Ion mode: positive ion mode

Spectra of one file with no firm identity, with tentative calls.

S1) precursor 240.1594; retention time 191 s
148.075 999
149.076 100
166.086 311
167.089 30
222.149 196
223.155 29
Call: Salbutamol, CC(C)(C)NCC(O)c1ccc(O)c(CO)c1; C13H21NO3, [M+H]+. No standard was run. Much of the strong signal is not assigned to this ion.

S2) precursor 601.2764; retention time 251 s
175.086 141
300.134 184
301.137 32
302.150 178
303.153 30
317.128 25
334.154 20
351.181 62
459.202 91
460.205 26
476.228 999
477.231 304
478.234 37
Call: Likely formula C32H36N6O6 ([M+H]+, ion C32H37N6O6+). Confidence 0.74.
Annotated peaks: 175.086 = C10H11N2O+; 300.134 = C16H18N3O3+; 302.150 = C16H20N3O3+; 351.181 = C20H23N4O2+; 459.202 = C26H27N4O4+ (C6H10N2O2 lost); 476.228 = C26H30N5O4+ (C6H7NO2 lost)

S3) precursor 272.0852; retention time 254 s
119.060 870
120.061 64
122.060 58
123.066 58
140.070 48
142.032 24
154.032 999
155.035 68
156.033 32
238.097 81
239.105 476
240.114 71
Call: Likely Cc1c(CSc2nc3ccccc3[nH]2)[nH]ccc1=O (C14H13N3OS, [M+H]+). Likely class: Benzimidazoles. Confidence 0.72.
Ranked candidates for C14H13N3OS [M+H]+: Cc1c(CSc2nc3ccccc3[nH]2)[nH]ccc1=O, p=0.72; something else, p=0.28
Annotated peaks: 119.060 = C7H7N2+ (piece *c1nc2ccccc2[nH]1); 122.060 = C7H8NO+ (piece *Cc1[nH]ccc(=O)c1C); 154.032 = C7H8NOS+ (piece *SCc1[nH]ccc(=O)c1C); 238.097 = C14H12N3O+ (H2S lost); 239.105 = C14H13N3O+•

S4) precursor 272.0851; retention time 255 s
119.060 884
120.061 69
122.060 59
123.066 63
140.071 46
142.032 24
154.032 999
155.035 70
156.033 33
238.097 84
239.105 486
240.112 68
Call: Likely Cc1c(CSc2nc3ccccc3[nH]2)[nH]ccc1=O (C14H13N3OS, [M+H]+). Likely class: Benzimidazoles. Confidence 0.72.
Ranked candidates for C14H13N3OS [M+H]+: Cc1c(CSc2nc3ccccc3[nH]2)[nH]ccc1=O, p=0.72; something else, p=0.28
Annotated peaks: 119.060 = C7H7N2+ (piece *c1nc2ccccc2[nH]1); 122.060 = C7H8NO+ (piece *Cc1[nH]ccc(=O)c1C); 154.032 = C7H8NOS+ (piece *SCc1[nH]ccc(=O)c1C); 238.097 = C14H12N3O+ (H2S lost); 239.105 = C14H13N3O+•; 240.112 = C14H14N3O+ (S lost)

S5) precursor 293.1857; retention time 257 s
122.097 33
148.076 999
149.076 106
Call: Likely formula C16H24N2O3 ([M+H]+, ion C16H25N2O3+). Confidence 0.78.
Ranked candidates for C16H24N2O3 [M+H]+: 7-[[4-(dimethylamino)benzoyl]amino]heptanoic acid, CN(C)c1ccc(C(=O)NCCCCCCC(=O)O)cc1, p=0.40; methyl 6-[[4-(dimethylamino)benzoyl]amino]hexanoate, COC(=O)CCCCCNC(=O)c1ccc(N(C)C)cc1, p=0.04; something else, p=0.56
Annotated peaks: 148.076 = C9H10NO+ (C7H15NO2 lost)

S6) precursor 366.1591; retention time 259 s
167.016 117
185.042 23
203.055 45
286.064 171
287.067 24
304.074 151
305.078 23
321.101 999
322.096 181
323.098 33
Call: Tentative composition C16H24N5O3S+. Confidence 0.51.
Annotated peaks: 167.016 = C8H7O2S+ (C8H17N5O lost); 321.101 = C14H17N4O3S+ (C2H7N lost); 322.096 = C13H16N5O3S+ (C3H8 lost)

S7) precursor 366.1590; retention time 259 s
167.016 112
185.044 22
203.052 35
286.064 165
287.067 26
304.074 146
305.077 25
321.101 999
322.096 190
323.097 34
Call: Tentative composition C16H24N5O3S+. Confidence 0.51.
Annotated peaks: 167.016 = C8H7O2S+ (C8H17N5O lost); 321.101 = C14H17N4O3S+ (C2H7N lost); 322.096 = C13H16N5O3S+ (C3H8 lost)

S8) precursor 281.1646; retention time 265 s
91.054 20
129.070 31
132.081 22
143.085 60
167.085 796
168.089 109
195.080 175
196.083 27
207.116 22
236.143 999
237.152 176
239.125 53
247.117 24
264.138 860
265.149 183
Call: [M+H]+ of C18H20N2O; best candidate, uncertain: 2,2-diphenyl-2-[(3S)-pyrrolidin-3-yl]acetamide, NC(=O)C(c1ccccc1)(c1ccccc1)C1CCNC1. Likely class: Benzene and substituted derivatives. Confidence 0.67.
Ranked candidates for C18H20N2O [M+H]+: 2,2-diphenyl-2-[(3S)-pyrrolidin-3-yl]acetamide, NC(=O)C(c1ccccc1)(c1ccccc1)C1CCNC1, p=0.67; something else, p=0.33
Annotated peaks: 143.085 = C11H11+ (C7H10N2O lost); 167.085 = C13H11+ (C5H10N2O lost); 195.080 = C14H11O+ (C4H10N2 lost); 236.143 = C17H18N+ (CH3NO lost); 264.138 = C18H18NO+ (NH3 lost)
